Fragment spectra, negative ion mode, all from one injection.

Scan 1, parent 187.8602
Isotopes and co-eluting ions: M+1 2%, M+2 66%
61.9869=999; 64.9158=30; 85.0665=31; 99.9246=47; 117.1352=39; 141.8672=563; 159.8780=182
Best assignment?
Likely inorganic or metal-containing ion. Estimated probability 0.80. tR 4.2 min. Energy setting: 60.

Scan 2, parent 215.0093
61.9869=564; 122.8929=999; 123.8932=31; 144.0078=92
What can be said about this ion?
Likely inorganic or metal-containing ion. Estimated probability 0.80. The spectrum may be mixed. tR 4.2 min. Energy setting: 60.

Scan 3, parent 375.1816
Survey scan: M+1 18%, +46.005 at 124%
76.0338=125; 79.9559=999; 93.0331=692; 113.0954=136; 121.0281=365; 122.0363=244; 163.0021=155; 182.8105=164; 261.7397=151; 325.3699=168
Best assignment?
Tentative composition C21H27O6-. Some main peaks are unassigned, so the spectrum may be mixed. tR 4.3 min. Energy setting: 60.

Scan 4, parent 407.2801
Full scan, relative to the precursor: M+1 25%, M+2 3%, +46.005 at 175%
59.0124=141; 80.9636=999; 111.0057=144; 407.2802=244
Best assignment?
Tentative composition C24H39O5-. This ion alone may not settle the call. Some main peaks are unassigned, so the spectrum may be mixed. tR 4.3 min. Energy setting: 60.

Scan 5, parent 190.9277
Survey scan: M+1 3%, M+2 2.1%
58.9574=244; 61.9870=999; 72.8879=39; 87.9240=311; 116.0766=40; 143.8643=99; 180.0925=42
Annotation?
Likely inorganic or metal-containing ion. Estimated probability 0.80. tR 4.3 min. Energy setting: 60.

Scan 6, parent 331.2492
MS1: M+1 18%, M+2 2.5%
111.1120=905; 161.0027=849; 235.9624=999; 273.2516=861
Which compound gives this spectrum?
Tentative composition C18H35O5-. Some main peaks are unassigned, so the spectrum may be mixed. tR 4.3 min. Energy setting: 60.

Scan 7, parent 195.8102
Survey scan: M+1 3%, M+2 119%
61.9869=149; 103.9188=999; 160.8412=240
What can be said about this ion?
Likely inorganic or metal-containing ion. A better scan would help confirm this. Estimated probability 0.78. tR 4.4 min. Energy setting: 60.

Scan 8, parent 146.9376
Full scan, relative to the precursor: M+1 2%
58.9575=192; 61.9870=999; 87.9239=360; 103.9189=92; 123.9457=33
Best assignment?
Likely inorganic or metal-containing ion. Estimated probability 0.80. tR 4.5 min. Energy setting: 60.

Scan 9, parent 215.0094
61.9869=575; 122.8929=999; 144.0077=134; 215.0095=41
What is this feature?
Likely inorganic or metal-containing ion. Estimated probability 0.80. The spectrum may be mixed. tR 4.5 min. Energy setting: 60.

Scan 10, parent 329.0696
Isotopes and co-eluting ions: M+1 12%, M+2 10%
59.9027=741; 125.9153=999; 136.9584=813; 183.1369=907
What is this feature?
Likely inorganic or metal-containing ion. Estimated probability 0.65. tR 4.5 min. Energy setting: 60.

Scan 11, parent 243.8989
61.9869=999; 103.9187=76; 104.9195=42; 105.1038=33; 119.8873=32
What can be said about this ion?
Likely inorganic or metal-containing ion. Estimated probability 0.80. tR 4.5 min. Energy setting: 60.

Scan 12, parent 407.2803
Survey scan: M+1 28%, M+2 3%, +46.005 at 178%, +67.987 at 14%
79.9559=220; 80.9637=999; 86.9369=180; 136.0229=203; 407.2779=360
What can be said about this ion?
Tentative composition C24H39O5-. Some main peaks are unassigned, so the spectrum may be mixed. tR 4.6 min. Energy setting: 60.

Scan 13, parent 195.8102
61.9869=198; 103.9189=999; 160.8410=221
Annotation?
Likely inorganic or metal-containing ion. A better scan would help confirm this. Estimated probability 0.78. tR 4.7 min. Energy setting: 60.

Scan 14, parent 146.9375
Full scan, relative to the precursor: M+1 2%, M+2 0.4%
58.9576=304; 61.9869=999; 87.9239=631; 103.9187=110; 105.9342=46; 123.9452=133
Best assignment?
Likely inorganic or metal-containing ion. Estimated probability 0.80. tR 4.7 min. Energy setting: 60.

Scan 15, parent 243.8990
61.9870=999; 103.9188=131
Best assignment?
Likely inorganic or metal-containing ion. Estimated probability 0.80. tR 4.7 min. Energy setting: 60.

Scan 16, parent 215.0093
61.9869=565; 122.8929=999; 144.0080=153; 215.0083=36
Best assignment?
Likely inorganic or metal-containing ion. Estimated probability 0.80. The spectrum may be mixed. tR 4.7 min. Energy setting: 60.

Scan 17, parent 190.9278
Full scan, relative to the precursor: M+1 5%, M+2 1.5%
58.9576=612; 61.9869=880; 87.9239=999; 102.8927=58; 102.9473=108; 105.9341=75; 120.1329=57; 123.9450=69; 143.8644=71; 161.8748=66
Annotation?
Likely inorganic or metal-containing ion. Estimated probability 0.80. tR 4.8 min. Energy setting: 60.

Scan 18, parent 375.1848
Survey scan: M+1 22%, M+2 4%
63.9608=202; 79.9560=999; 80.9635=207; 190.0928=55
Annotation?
Tentative composition C18H31O6S-. A better scan would help confirm this. tR 4.8 min. Energy setting: 60.

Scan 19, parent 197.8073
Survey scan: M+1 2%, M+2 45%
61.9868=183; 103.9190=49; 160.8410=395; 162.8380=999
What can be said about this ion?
Likely inorganic or metal-containing ion. A better scan would help confirm this. Estimated probability 0.78. tR 4.9 min. Energy setting: 60.

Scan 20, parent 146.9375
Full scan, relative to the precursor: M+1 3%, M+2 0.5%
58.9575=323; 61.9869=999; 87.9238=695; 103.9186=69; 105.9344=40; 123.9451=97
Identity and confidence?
Likely inorganic or metal-containing ion. Estimated probability 0.80. tR 4.9 min. Energy setting: 60.

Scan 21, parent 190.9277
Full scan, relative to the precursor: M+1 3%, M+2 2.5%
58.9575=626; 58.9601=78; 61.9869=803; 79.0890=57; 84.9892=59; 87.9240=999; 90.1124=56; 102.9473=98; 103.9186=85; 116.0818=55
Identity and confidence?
Likely inorganic or metal-containing ion. Estimated probability 0.80. tR 5.0 min. Energy setting: 60.

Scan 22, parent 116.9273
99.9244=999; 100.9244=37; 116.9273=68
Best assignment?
Likely inorganic or metal-containing ion. Estimated probability 0.65. tR 5.0 min. Energy setting: 60.

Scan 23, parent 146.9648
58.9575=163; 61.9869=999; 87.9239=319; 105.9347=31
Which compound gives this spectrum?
Likely inorganic or metal-containing ion. A better scan would help confirm this. Estimated probability 0.78. The spectrum may be mixed. tR 5.0 min. Energy setting: 60.

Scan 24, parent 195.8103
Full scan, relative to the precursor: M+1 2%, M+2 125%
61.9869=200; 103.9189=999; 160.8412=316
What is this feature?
Likely inorganic or metal-containing ion. A better scan would help confirm this. Estimated probability 0.78. tR 5.1 min. Energy setting: 60.

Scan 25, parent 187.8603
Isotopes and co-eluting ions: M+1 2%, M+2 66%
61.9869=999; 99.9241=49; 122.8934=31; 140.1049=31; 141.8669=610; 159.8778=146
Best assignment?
Likely inorganic or metal-containing ion. Estimated probability 0.80. tR 5.2 min. Energy setting: 60.

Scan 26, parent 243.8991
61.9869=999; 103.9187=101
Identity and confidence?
Likely inorganic or metal-containing ion. Estimated probability 0.80. tR 5.2 min. Energy setting: 60.

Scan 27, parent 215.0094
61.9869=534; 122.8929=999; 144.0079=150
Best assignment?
Likely inorganic or metal-containing ion. Estimated probability 0.80. The spectrum may be mixed. tR 5.2 min. Energy setting: 60.

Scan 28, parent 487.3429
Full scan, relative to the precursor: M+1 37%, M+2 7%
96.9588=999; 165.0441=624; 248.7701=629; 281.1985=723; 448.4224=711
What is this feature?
Tentative composition C30H47O5-. Some main peaks are unassigned, so the spectrum may be mixed. tR 5.2 min. Energy setting: 60.

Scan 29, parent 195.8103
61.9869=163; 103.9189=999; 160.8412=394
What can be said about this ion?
Likely inorganic or metal-containing ion. A better scan would help confirm this. Estimated probability 0.78. tR 5.3 min. Energy setting: 60.

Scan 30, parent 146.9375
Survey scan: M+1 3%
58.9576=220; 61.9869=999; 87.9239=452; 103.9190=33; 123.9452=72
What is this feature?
Likely inorganic or metal-containing ion. Estimated probability 0.80. tR 5.4 min. Energy setting: 60.

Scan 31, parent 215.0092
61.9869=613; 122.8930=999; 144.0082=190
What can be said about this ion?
Likely inorganic or metal-containing ion. Estimated probability 0.80. The spectrum may be mixed. tR 5.4 min. Energy setting: 60.

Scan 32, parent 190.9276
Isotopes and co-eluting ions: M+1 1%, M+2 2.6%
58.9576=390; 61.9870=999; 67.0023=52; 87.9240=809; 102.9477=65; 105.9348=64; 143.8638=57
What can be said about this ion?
Likely inorganic or metal-containing ion. Estimated probability 0.80. tR 5.4 min. Energy setting: 60.

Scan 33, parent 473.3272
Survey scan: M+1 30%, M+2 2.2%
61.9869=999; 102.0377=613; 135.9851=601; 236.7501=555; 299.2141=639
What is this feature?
Tentative composition C29H45O5-. A better scan would help confirm this. Some main peaks are unassigned, so the spectrum may be mixed. tR 5.6 min. Energy setting: 60.

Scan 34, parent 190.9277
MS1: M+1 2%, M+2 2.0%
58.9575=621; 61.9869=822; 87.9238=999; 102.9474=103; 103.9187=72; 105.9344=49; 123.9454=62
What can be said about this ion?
Likely inorganic or metal-containing ion. Estimated probability 0.80. tR 5.6 min. Energy setting: 60.

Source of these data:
Source: Rattus norvegicus
Mass spectrometer: Thermo Q Exactive Orbitrap
Preparation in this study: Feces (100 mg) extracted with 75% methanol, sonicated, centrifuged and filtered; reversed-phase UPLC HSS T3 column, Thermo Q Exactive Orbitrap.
Treatment: normal saline (CCl4 model control)
Time: 2 weeks
Material: feces
Health: CCl4-induced liver fibrosis
Run details: chromatography: Reversed phase; ACQUITY UPLC HSS T3 (100 x 2.1mm, 1.8um)
Data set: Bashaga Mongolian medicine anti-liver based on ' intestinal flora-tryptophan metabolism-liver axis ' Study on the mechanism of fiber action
